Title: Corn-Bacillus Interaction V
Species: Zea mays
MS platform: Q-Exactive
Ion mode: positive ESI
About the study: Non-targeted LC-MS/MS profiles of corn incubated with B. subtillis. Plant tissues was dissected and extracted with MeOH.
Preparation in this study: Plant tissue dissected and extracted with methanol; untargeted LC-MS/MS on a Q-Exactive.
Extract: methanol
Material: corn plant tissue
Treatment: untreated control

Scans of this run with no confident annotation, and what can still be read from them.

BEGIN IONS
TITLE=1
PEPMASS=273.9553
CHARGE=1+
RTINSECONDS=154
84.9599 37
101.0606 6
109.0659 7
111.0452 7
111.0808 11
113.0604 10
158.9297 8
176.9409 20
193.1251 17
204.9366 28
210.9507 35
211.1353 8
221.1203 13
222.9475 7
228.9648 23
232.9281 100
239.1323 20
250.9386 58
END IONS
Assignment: Likely inorganic or metal-containing ion.

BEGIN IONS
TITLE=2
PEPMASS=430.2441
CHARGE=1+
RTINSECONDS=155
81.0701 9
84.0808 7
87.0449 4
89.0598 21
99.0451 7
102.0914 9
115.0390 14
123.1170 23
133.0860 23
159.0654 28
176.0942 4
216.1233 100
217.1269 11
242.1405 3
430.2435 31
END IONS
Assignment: [M+H]+ of C21H35NO8, probably COC(=O)CCC(=O)OCCN1C(C)(C)CC(OC(=O)CCC(=O)OC)CC1(C)C. Likely class: Carboxylic acids and derivatives.
Ranked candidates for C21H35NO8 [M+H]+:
- COC(=O)CCC(=O)OCCN1C(C)(C)CC(OC(=O)CCC(=O)OC)CC1(C)C (76%)
- none of these (24%)
Peak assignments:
- 81.0701 C6H9+
- 84.0808 C5H10N+ tetrahydropyridinium (piperidine type)
- 89.0598 C4H9O2+
- 99.0451 C5H7O2+
- 102.0914 C5H12NO+
- 115.0390 C5H7O3+
- 123.1170 C9H15+
- 133.0860 C6H13O3+
- 159.0654 C7H11O4+
- 216.1233 C10H18NO4+
- 430.2435 C21H36NO8+ (precursor)

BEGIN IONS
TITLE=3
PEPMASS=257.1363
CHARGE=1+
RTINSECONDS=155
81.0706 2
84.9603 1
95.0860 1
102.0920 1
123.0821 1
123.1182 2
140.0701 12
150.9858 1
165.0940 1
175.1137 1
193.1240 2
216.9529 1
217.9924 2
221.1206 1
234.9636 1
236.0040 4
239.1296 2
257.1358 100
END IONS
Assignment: By mass alone: 102.0920 C5H12NO+, 95.0860 C7H11+, 81.0706 C6H9+.

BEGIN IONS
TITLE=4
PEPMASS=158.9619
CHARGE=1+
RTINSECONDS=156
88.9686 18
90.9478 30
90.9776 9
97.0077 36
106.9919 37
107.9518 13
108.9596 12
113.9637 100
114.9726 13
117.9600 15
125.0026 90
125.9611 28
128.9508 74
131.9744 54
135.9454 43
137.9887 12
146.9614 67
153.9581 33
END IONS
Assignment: Likely inorganic or metal-containing ion.

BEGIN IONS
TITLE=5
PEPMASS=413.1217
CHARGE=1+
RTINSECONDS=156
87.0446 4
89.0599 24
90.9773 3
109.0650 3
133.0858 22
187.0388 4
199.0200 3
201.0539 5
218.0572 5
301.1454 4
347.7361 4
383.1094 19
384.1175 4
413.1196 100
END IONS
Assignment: Ion C20H22NaO8+, likely [M+Na]+ of C20H22O8; structure open.
Peak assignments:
- 87.0446 C4H7O2+
- 89.0599 C4H9O2+
- 109.0650 C7H9O+
- 133.0858 C6H13O3+
- 187.0388 C11H7O3+
- 201.0539 C12H9O3+
- 218.0572 C12H10O4+•
- 301.1454 C18H21O4+
- 383.1094 C19H20NaO7+ (CH2O lost)
- 384.1175 C19H21NaO7+•
- 413.1196 C20H22NaO8+ (precursor)

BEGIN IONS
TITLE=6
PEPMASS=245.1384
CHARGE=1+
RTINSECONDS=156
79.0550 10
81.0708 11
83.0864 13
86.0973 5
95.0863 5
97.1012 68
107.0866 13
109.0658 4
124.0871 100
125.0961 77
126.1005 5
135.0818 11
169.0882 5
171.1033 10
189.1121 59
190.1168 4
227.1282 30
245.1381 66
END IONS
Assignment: Best ion formula, uncertain: C12H21O5+.
Peak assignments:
- 79.0550 C6H7+
- 81.0708 C6H9+
- 83.0864 C6H11+
- 95.0863 C7H11+
- 97.1012 C7H13+
- 107.0866 C8H11+
- 109.0658 C7H9O+
- 125.0961 C8H13O+
- 189.1121 C9H17O4+ (C3H4O lost)
- 227.1282 C12H19O4+ (H2O lost)
- 245.1381 C12H21O5+ (precursor)

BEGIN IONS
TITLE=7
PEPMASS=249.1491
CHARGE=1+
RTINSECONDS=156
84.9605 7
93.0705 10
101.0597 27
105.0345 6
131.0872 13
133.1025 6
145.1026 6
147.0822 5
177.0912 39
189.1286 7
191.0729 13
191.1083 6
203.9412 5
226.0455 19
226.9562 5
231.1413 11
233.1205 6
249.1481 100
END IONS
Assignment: Ion formula C15H21O3+; adduct and structure open. This scan alone may not settle the call.

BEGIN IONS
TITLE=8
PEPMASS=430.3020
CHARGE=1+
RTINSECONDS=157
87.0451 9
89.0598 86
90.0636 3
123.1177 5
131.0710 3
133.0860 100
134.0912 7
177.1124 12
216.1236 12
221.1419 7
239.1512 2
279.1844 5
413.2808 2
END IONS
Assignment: Best ion formula, uncertain: C19H44NO9+.
Peak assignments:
- 87.0451 C4H7O2+
- 89.0598 C4H9O2+
- 123.1177 C9H15+
- 133.0860 C6H13O3+
- 177.1124 C8H17O4+
- 216.1236 C10H18NO4+

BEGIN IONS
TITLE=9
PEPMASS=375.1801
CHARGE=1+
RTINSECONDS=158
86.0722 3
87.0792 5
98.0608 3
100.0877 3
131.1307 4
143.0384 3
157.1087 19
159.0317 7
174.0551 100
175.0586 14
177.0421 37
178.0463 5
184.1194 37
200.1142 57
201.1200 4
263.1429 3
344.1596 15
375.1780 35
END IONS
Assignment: Best ion formula, uncertain: C17H23N6O4+.
Peak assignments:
- 157.1087 C6H13N4O+
- 174.0551 C10H8NO2+
- 177.0421 C9H7NO3+•
- 184.1194 C7H14N5O+
- 200.1142 C7H14N5O2+
- 344.1596 C16H20N6O3+•
- 375.1780 C17H23N6O4+ (precursor)

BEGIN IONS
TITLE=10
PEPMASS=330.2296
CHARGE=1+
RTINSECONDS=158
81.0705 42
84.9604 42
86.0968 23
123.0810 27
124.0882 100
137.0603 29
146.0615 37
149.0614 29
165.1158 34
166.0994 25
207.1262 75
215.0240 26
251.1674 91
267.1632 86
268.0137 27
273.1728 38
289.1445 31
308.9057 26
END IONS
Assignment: Best ion formula, uncertain: C17H32NO5+. This scan alone may not settle the call. Much of the strong signal is not assigned to this ion.

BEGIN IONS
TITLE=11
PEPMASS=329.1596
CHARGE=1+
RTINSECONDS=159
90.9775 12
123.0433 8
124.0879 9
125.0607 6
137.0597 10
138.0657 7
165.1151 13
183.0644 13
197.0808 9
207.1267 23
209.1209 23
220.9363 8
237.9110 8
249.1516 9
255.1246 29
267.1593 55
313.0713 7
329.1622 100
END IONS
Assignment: By mass alone: 138.0657 C6H8N3O+, 125.0607 C7H9O2+.

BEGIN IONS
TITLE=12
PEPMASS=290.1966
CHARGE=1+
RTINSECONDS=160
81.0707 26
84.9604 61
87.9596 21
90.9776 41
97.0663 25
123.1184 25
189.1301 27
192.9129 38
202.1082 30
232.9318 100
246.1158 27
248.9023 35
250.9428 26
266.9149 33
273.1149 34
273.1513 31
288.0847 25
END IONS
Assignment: Best ion formula, uncertain: C14H28NO5+. This scan alone may not settle the call. Much of the strong signal is not assigned to this ion.

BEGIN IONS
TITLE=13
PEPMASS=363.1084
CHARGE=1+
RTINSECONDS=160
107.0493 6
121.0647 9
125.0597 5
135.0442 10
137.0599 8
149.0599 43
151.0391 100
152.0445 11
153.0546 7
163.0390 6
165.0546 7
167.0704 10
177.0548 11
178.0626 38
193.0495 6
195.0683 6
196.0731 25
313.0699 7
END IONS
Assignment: Ion C18H19O8+, likely [M+H]+ of C18H18O8; structure open.
Ranked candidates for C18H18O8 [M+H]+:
- COc1cc(C(=O)C(CO)Oc2ccc(C(=O)O)cc2OC)ccc1O (in silico) (18%)
- none of these (82%)
Peak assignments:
- 107.0493 C7H7O+
- 121.0647 C8H9O+
- 125.0597 C7H9O2+
- 135.0442 C8H7O2+
- 137.0599 C8H9O2+
- 149.0599 C9H9O2+
- 151.0391 C8H7O3+
- 153.0546 C8H9O3+
- 163.0390 C9H7O3+
- 165.0546 C9H9O3+
- 167.0704 C9H11O3+
- 177.0548 C10H9O3+
- 178.0626 C10H10O3+•
- 193.0495 C10H9O4+
- 196.0731 C10H12O4+•
- 313.0699 C17H13O6+ (CH6O2 lost)

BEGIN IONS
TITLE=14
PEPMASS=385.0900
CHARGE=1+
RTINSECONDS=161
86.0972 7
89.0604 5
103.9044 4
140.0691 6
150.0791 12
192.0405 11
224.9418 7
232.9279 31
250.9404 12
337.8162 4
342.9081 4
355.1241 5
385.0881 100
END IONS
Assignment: By mass alone: 89.0604 C4H9O2+, 86.0972 C5H12N+. Often a marker: 89.0604 (polyethylene glycol unit), 86.0972 (leucine or isoleucine immonium); isomers are possible.

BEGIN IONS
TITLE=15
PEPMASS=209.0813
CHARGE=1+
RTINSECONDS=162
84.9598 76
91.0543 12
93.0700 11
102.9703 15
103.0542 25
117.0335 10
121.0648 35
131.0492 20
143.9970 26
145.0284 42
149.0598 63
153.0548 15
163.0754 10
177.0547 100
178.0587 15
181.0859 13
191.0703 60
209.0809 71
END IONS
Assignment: [M+H]+ of C11H12O4; probably Sinapaldehyde, COc1cc(C=CC=O)cc(OC)c1O or a near isomer.
Ranked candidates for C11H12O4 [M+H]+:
- Sinapaldehyde, COc1cc(C=CC=O)cc(OC)c1O (49%)
- COc1cc(C2(C=O)CC2)cc(O)c1O (8%)
- none of these (43%)
Peak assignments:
- 91.0543 C7H7+
- 93.0700 C7H9+
- 103.0542 C8H7+
- 117.0335 C8H5O+ (C3H8O3 lost)
- 121.0648 C8H9O+ (C3H4O3 lost)
- 131.0492 C9H7O+ (C2H6O3 lost)
- 145.0284 C9H5O2+ (C2H8O2 lost)
- 149.0598 C9H9O2+ (C2H4O2 lost)
- 153.0548 C8H9O3+ (C3H4O lost)
- 163.0754 C10H11O2+ (CH2O2 lost)
- 177.0547 C10H9O3+ (CH4O lost)
- 181.0859 C10H13O3+ (CO lost)
- 191.0703 C11H11O3+ (H2O lost)
- 209.0809 C11H13O4+ (precursor)

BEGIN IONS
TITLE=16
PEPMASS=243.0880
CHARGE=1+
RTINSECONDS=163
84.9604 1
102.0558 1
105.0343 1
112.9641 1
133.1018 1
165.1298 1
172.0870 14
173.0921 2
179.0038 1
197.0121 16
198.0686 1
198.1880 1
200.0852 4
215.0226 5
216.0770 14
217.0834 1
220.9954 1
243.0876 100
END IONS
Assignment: Best ion formula, uncertain: C12H11N4O2+. This scan alone may not settle the call.
Peak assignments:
- 105.0343 C7H5O+
- 172.0870 C10H10N3+ (C2HNO2 lost)
- 216.0770 C11H10N3O2+ (HCN lost)
- 243.0876 C12H11N4O2+ (precursor)

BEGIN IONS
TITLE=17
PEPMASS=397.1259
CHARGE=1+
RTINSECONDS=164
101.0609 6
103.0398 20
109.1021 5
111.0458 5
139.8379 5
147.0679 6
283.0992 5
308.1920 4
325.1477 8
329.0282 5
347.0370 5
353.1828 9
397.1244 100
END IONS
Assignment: By mass alone: 109.1021 C8H13+, 103.0398 C4H7O3+, 101.0609 C5H9O2+.

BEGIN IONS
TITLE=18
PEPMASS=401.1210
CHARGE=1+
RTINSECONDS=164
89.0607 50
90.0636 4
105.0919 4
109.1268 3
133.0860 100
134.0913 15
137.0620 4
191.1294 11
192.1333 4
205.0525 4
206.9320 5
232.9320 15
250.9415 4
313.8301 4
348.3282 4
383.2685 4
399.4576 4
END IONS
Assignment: By mass alone: 89.0607 C4H9O2+. Often a marker: 89.0607 (polyethylene glycol unit); isomers are possible.

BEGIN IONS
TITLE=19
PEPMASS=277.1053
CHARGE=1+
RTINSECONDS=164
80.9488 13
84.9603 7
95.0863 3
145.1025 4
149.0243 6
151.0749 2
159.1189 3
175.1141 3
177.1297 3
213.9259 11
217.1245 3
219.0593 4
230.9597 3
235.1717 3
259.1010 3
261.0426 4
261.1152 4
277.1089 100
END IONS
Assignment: By mass alone: 95.0863 C7H11+.

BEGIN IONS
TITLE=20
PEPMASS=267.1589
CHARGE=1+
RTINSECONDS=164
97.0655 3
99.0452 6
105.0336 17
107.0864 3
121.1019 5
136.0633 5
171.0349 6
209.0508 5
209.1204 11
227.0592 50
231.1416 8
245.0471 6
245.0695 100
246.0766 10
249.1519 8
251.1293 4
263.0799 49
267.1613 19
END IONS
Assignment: Ion formula C15H23O4+; adduct and structure open. This scan alone may not settle the call. Much of the strong signal is not assigned to this ion.

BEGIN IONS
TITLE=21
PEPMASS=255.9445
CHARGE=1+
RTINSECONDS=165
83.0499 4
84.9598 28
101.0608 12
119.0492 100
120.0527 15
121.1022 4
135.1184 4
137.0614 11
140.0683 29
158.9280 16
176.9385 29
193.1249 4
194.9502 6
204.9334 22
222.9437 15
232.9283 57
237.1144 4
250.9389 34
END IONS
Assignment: Likely inorganic or metal-containing ion. This scan alone may not settle the call.

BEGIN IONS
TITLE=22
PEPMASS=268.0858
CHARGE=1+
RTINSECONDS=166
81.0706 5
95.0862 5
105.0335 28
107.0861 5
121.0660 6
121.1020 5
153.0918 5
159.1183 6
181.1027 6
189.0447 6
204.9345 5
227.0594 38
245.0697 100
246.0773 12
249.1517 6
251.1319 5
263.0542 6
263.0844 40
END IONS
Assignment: Likely metal adduct ion.

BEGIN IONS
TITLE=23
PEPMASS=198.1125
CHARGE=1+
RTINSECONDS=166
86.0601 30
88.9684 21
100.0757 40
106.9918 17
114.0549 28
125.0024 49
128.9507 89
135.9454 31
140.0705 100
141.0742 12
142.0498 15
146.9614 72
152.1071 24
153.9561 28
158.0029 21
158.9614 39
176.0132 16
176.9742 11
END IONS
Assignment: Best ion formula, uncertain: C10H16NO3+. The call may need more than this one scan. Much of the strong signal is not assigned to this ion.

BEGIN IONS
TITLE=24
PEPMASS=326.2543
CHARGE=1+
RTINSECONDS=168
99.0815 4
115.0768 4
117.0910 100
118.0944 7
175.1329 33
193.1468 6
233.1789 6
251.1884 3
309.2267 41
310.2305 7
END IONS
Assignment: [M+NH4]+ of C15H32O6; a weak lead is PPG (5), CC(O)COC(C)COC(C)COC(C)COC(C)CO or something close to it. Likely class: Organooxygen compounds.
Ranked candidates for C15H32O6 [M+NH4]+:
- PPG (5), CC(O)COC(C)COC(C)COC(C)COC(C)CO (33%)
- OCCCOCCCOCCCOCCCOCCCO (22%)
- CC(O)COCC(C)OCC(C)OCC(C)OCC(C)O (in silico) (6%)
- CC(O)COC(C)COCC(C)OCC(C)OCC(C)O (4%)
- CC(O)COCC(C)OC(C)COCC(C)OC(C)CO (3%)
- none of these (32%)
Peak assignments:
- 99.0815 C6H11O+
- 117.0910 C6H13O2+
- 175.1329 C9H19O3+
- 309.2267 C15H33O6+ (NH3 lost)

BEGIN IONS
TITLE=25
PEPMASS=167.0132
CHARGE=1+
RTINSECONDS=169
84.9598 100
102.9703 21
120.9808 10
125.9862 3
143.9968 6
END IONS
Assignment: Likely inorganic or metal-containing ion.
